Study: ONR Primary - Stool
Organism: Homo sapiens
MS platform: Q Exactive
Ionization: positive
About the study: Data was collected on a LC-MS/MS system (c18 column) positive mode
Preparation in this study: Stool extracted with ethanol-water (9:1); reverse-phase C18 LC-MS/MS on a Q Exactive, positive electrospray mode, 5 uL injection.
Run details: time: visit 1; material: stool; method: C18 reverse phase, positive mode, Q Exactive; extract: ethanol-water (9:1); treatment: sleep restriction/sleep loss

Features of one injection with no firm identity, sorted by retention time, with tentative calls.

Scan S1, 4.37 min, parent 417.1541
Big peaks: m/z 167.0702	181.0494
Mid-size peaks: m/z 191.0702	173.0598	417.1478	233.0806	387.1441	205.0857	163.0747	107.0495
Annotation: [M+H-H2O]+ of C22H26O9; best candidate, uncertain: Ciwujiatone, COc1cc(C(=O)C2COC(c3cc(OC)c(O)c(OC)c3)C2CO)cc(OC)c1O. (p = 0.56).
Peak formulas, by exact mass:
107.0495: C7H7O+
163.0747: C10H11O2+
167.0702: C9H11O3+
173.0598: C11H9O2+
181.0494: C9H9O4+
191.0702: C11H11O3+
205.0857: C12H13O3+
233.0806: C13H13O4+ (loss of C9H12O4)
387.1441: C21H23O7+ (loss of CH2O)
Chance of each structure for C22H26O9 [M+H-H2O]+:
Ciwujiatone, COc1cc(C(=O)C2COC(c3cc(OC)c(O)c(OC)c3)C2CO)cc(OC)c1O: 0.56
COc1cc(C2OCC3C2COC3(O)c2cc(OC)c(O)c(OC)c2)cc(OC)c1O (in silico): 0.03
none of these: 0.41

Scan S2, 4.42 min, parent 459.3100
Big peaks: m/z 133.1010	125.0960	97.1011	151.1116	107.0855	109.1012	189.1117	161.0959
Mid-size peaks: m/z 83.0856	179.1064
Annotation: Ranked ion formulas (unconfirmed): C28H43O5+ (score 0.88, explains 92%). Under C28H43O5+: assigned ions: 189.1117 C9H17O4+, 179.1064 C11H15O2+, 161.0959 C11H13O+, 151.1116 C10H15O+, 133.1010 C10H13+, 109.1012 C8H13+, 107.0855 C8H11+, 97.1011 C7H13+, 83.0856 C6H11+. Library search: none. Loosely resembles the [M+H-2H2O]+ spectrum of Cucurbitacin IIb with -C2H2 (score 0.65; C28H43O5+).

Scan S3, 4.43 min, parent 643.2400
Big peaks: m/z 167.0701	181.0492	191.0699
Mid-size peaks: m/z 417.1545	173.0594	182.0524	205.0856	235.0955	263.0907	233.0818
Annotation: C33H39O13+; most likely C33H38O13 as [M+H]+. No structure assigned. Class: Furanoid lignans. (p = 0.87).
Peak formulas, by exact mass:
167.0701: C9H11O3+
173.0594: C11H9O2+
181.0492: C9H9O4+
191.0699: C11H11O3+
205.0856: C12H13O3+
235.0955: C13H15O4+
263.0907: C14H15O5+
417.1545: C22H25O8+

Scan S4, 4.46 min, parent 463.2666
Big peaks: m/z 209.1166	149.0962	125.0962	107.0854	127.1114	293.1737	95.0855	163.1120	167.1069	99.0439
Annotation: Low-mass fragments fit 167.1069 C10H15O2+, 163.1120 C11H15O+, 149.0962 C10H13O+, 127.1114 C8H15O+, 107.0854 C8H11+, 99.0439 C5H7O2+, 95.0855 C7H11+. Ranked ion formulas (unconfirmed): C26H39O7+ (score 0.33, explains 100%). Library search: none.

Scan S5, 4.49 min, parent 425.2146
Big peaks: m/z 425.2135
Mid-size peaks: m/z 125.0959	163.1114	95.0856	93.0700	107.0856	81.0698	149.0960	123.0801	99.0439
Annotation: Tentative composition C20H34NaO8+. Another ion of the same compound would help confirm this. (p = 0.67).
Peak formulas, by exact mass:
81.0698: C6H9+
93.0700: C7H9+
95.0856: C7H11+
99.0439: C5H7O2+
107.0856: C8H11+
149.0960: C10H13O+
163.1114: C11H15O+
425.2135: C20H34NaO8+ (precursor)

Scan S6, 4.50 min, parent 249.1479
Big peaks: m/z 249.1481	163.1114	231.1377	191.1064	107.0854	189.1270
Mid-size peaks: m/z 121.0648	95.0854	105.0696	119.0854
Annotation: Ion formula C15H21O3+; adduct and structure open. This scan alone may not settle the call. (p = 0.98).
Peak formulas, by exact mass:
95.0854: C7H11+ (loss of C8H10O3)
105.0696: C8H9+ (loss of C7H12O3)
107.0854: C8H11+ (loss of C7H10O3)
119.0854: C9H11+ (loss of C6H10O3)
121.0648: C8H9O+ (loss of C7H12O2)
163.1114: C11H15O+ (loss of C4H6O2)
189.1270: C13H17O+ (loss of C2H4O2)
191.1064: C12H15O2+ (loss of C3H6O)
231.1377: C15H19O2+ (loss of H2O)
249.1481: C15H21O3+ (precursor)

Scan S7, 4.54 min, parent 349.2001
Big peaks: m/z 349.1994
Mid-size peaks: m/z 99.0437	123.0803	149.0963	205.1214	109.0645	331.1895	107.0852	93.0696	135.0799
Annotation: Ion formula C20H29O5+; adduct and structure open. This scan alone may not settle the call. (p = 0.97).
Peak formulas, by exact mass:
93.0696: C7H9+
99.0437: C5H7O2+
107.0852: C8H11+
109.0645: C7H9O+
149.0963: C10H13O+
205.1214: C13H17O2+ (loss of C7H12O3)
331.1895: C20H27O4+ (loss of H2O)
349.1994: C20H29O5+ (precursor)

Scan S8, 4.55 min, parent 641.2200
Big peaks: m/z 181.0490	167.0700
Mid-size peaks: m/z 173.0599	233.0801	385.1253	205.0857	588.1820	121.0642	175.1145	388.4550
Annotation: Tentative composition C33H37O13+. (p = 0.57).
Peak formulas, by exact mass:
121.0642: C8H9O+
167.0700: C9H11O3+
173.0599: C11H9O2+
181.0490: C9H9O4+
205.0857: C12H13O3+
233.0801: C13H13O4+

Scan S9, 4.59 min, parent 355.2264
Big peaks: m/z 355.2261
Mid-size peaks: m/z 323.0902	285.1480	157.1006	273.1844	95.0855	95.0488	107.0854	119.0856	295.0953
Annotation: Ion formula C23H31O3+; adduct and structure open. (p = 0.98).
Peak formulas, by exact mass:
95.0488: C6H7O+
95.0855: C7H11+
107.0854: C8H11+
119.0856: C9H11+
157.1006: C12H13+ (loss of C11H18O3)
273.1844: C18H25O2+ (loss of C5H6O)
285.1480: C18H21O3+ (loss of C5H10)
355.2261: C23H31O3+ (precursor)

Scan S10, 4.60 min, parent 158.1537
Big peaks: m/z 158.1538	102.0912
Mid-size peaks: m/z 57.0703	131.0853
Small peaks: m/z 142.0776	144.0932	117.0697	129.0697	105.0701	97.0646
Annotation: Tentative composition C9H20NO+. This spectrum alone may not be enough to confirm it. (p = 0.84).
Peak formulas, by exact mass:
57.0703: C4H9+ (loss of C5H11NO)
102.0912: C5H12NO+ (loss of C4H8)
158.1538: C9H20NO+ (precursor)

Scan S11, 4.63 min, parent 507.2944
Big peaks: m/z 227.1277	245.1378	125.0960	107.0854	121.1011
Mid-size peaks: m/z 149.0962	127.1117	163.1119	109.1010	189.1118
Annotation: Tentative composition C28H43O8+. This spectrum alone may not be enough to confirm it. (p = 0.58).
Peak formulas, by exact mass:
107.0854: C8H11+
109.1010: C8H13+
127.1117: C8H15O+
149.0962: C10H13O+
163.1119: C11H15O+
189.1118: C9H17O4+
227.1277: C12H19O4+
245.1378: C12H21O5+

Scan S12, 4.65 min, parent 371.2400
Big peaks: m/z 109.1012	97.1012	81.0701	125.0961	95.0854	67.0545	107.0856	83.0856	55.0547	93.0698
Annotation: Low-mass fragments fit 109.1012 C8H13+, 107.0856 C8H11+, 97.1012 C7H13+, 95.0854 C7H11+, 93.0698 C7H9+, 83.0856 C6H11+, 81.0701 C6H9+, 67.0545 C5H7+, 55.0547 C4H7+. Ranked ion formulas (unconfirmed): C18H36NaO6+ (score 0.12, explains 100%). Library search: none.

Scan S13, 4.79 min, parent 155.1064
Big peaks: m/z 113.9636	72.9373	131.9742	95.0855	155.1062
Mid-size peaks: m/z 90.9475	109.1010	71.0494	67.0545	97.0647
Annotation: C9H15O2+; most likely C9H14O2 as [M+H]+. No structure assigned.

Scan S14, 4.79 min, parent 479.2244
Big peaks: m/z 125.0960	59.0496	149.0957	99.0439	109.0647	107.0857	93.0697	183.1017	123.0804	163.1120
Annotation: Low-mass fragments fit 163.1120 C11H15O+, 149.0957 C10H13O+, 109.0647 C7H9O+, 107.0857 C8H11+, 99.0439 C5H7O2+, 93.0697 C7H9+, 59.0496 C3H7O+. Ranked ion formulas (unconfirmed): C29H35O4S+ (score 0.32, explains 100%); C23H36NaO9+ (score 0.29, explains 100%). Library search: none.

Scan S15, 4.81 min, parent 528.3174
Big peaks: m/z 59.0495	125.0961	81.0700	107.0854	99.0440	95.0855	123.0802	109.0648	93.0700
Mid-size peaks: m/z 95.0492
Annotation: Low-mass fragments fit 109.0648 C7H9O+, 107.0854 C8H11+, 99.0440 C5H7O2+, 95.0855 C7H11+, 95.0492 C6H7O+, 93.0700 C7H9+, 81.0700 C6H9+, 59.0495 C3H7O+. No confident formula. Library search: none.

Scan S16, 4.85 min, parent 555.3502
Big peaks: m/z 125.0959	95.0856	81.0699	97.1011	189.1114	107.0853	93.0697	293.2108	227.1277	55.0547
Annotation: Tentative composition C30H51O9+. (p = 0.56).
Peak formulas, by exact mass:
55.0547: C4H7+
81.0699: C6H9+
93.0697: C7H9+
95.0856: C7H11+
97.1011: C7H13+
107.0853: C8H11+
189.1114: C9H17O4+
227.1277: C12H19O4+
293.2108: C18H29O3+

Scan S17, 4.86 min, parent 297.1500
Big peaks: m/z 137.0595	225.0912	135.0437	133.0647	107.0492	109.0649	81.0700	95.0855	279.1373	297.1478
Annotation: Low-mass fragments fit 109.0649 C7H9O+, 107.0492 C7H7O+, 95.0855 C7H11+, 81.0700 C6H9+. No confident formula. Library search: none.

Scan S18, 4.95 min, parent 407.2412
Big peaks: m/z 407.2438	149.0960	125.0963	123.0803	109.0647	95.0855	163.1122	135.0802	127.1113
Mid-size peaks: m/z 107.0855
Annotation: Ranked ion formulas (unconfirmed): C23H35O6+ (score 0.54, explains 95%). If right, neutral C23H34O6, [M+H]+. Under C23H35O6+: assigned ions: 163.1122 C11H15O+, 149.0960 C10H13O+, 127.1113 C8H15O+, 109.0647 C7H9O+, 107.0855 C8H11+, 95.0855 C7H11+. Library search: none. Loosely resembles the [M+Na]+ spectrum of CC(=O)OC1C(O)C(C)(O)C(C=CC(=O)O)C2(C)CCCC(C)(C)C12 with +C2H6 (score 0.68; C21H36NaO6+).

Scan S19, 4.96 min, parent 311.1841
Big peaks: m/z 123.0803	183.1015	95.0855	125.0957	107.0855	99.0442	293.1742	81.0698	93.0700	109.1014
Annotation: Tentative composition C17H27O5+. (p = 0.78).
Peak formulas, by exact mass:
81.0698: C6H9+
93.0700: C7H9+
95.0855: C7H11+
99.0442: C5H7O2+
107.0855: C8H11+
109.1014: C8H13+
183.1015: C10H15O3+ (loss of C7H12O2)
293.1742: C17H25O4+ (loss of H2O)

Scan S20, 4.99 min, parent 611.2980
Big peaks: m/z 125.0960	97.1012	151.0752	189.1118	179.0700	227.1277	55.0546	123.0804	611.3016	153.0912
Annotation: Low-mass fragments fit 153.0912 C9H13O2+, 151.0752 C9H11O2+, 97.1012 C7H13+, 55.0546 C4H7+. Ranked ion formulas (unconfirmed): C38H43O7+ (score 0.22, explains 97%); C30H47N2O9S+ (score 0.09, explains 100%). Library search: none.

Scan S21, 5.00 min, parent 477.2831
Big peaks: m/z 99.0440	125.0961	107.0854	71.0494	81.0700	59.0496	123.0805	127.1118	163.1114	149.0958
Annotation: Ranked ion formulas (unconfirmed): C27H41O7+ (score 0.75, explains 100%). If right, neutral C27H40O7, [M+H]+. Under C27H41O7+: fragments: 163.1114 C11H15O+, 149.0958 C10H13O+, 127.1118 C8H15O+, 107.0854 C8H11+, 99.0440 C5H7O2+, 81.0700 C6H9+, 71.0494 C4H7O+, 59.0496 C3H7O+. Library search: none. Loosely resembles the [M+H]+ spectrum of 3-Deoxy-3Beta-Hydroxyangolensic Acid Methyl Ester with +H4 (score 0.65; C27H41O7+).

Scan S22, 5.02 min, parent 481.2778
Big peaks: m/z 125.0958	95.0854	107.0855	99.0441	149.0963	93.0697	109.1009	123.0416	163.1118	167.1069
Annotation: Low-mass fragments fit 167.1069 C10H15O2+, 163.1118 C11H15O+, 149.0963 C10H13O+, 109.1009 C8H13+, 107.0855 C8H11+, 99.0441 C5H7O2+, 95.0854 C7H11+, 93.0697 C7H9+. Ranked ion formulas (unconfirmed): C26H41O8+ (score 0.50, explains 95%). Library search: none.

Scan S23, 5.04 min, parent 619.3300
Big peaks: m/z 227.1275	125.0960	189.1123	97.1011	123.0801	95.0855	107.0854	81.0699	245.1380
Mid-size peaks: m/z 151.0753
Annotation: Low-mass fragments fit 151.0753 C9H11O2+, 107.0854 C8H11+, 97.1011 C7H13+, 95.0855 C7H11+, 81.0699 C6H9+. Ranked ion formulas (unconfirmed): C30H51O13+ (score 0.46, explains 100%). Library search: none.

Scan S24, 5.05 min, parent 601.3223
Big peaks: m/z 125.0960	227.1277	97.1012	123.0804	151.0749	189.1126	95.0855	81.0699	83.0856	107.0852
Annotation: Low-mass fragments fit 107.0852 C8H11+, 97.1012 C7H13+, 95.0855 C7H11+, 83.0856 C6H11+, 81.0699 C6H9+. Ranked ion formulas (unconfirmed): C30H49O12+ (score 0.17, explains 96%). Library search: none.

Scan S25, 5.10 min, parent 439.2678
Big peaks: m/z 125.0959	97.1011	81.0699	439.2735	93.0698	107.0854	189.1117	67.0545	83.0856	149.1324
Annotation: Ranked ion formulas (unconfirmed): C24H39O7+ (score 0.86, explains 100%). If right, neutral C24H38O7, [M+H]+. Under C24H39O7+: assigned ions: 189.1117 C9H17O4+, 149.1324 C11H17+, 107.0854 C8H11+, 97.1011 C7H13+, 93.0698 C7H9+, 83.0856 C6H11+, 81.0699 C6H9+, 67.0545 C5H7+. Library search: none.

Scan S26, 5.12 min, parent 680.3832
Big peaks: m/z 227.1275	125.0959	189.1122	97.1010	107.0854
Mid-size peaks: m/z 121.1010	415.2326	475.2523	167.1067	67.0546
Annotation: Tentative composition C32H58NO14+.
Peak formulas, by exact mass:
67.0546: C5H7+
97.1010: C7H13+
107.0854: C8H11+
167.1067: C10H15O2+
189.1122: C9H17O4+
227.1275: C12H19O4+
415.2326: C21H35O8+
475.2523: C23H39O10+

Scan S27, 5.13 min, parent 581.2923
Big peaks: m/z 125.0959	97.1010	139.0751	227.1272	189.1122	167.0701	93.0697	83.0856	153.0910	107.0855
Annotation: Low-mass fragments fit 167.0701 C9H11O3+, 153.0910 C9H13O2+, 107.0855 C8H11+, 97.1010 C7H13+, 93.0697 C7H9+, 83.0856 C6H11+. Ranked ion formulas (unconfirmed): C28H46NaO11+ (score 0.32, explains 100%). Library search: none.

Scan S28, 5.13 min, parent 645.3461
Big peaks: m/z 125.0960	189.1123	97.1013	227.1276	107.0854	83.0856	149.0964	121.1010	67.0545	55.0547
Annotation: Ranked ion formulas (unconfirmed): C32H53O13+ (score 0.70, explains 100%). If right, neutral C32H52O13, [M+H]+. Under C32H53O13+: peaks explained: 227.1276 C12H19O4+, 189.1123 C9H17O4+, 149.0964 C10H13O+, 107.0854 C8H11+, 97.1013 C7H13+, 83.0856 C6H11+, 67.0545 C5H7+, 55.0547 C4H7+. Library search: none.

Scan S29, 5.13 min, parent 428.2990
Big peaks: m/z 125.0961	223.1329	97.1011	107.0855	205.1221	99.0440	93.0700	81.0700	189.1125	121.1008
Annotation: C23H42NO6+; most likely C23H38O6 as [M+NH4]+. No structure assigned. (p = 0.83).
Peak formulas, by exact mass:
81.0700: C6H9+
93.0700: C7H9+
97.1011: C7H13+
99.0440: C5H7O2+
107.0855: C8H11+
189.1125: C9H17O4+
205.1221: C13H17O2+
223.1329: C13H19O3+

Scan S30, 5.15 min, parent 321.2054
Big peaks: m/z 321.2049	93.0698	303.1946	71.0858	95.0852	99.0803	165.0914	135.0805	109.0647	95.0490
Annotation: Ion formula C19H29O4+; adduct and structure open. This scan alone may not settle the call. (p = 0.97).
Peak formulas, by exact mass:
71.0858: C5H11+
93.0698: C7H9+
95.0490: C6H7O+
95.0852: C7H11+
99.0803: C6H11O+
109.0647: C7H9O+
165.0914: C10H13O2+ (loss of C9H16O2)
303.1946: C19H27O3+ (loss of H2O)
321.2049: C19H29O4+ (precursor)

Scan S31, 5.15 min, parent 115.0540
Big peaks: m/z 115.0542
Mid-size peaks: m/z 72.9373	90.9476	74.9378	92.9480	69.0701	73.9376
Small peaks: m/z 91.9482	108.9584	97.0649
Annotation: No confident formula. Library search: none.

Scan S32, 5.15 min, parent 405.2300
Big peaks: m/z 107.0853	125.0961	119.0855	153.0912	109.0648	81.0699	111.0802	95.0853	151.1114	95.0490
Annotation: Low-mass fragments fit 153.0912 C9H13O2+, 151.1114 C10H15O+, 119.0855 C9H11+, 111.0802 C7H11O+, 109.0648 C7H9O+, 107.0853 C8H11+, 95.0853 C7H11+, 95.0490 C6H7O+, 81.0699 C6H9+. Ranked ion formulas (unconfirmed): C20H37O6S+ (score 0.24, explains 100%). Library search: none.

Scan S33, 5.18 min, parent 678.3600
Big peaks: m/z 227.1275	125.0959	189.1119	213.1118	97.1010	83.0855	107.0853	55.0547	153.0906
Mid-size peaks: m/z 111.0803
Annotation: Low-mass fragments fit 111.0803 C7H11O+, 107.0853 C8H11+, 97.1010 C7H13+, 83.0855 C6H11+, 55.0547 C4H7+. Ranked ion formulas (unconfirmed): C32H57NO12P+ (score 0.42, explains 100%); C37H53NNaO9+ (score 0.09, explains 100%). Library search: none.

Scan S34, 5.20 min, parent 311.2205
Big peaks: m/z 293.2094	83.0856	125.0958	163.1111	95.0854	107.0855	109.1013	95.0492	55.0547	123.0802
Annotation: Ion formula C18H31O4+; adduct and structure open. (p = 1.00).
Peak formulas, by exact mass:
55.0547: C4H7+
83.0856: C6H11+
95.0492: C6H7O+
95.0854: C7H11+
107.0855: C8H11+
109.1013: C8H13+
163.1111: C11H15O+ (loss of C7H16O3)
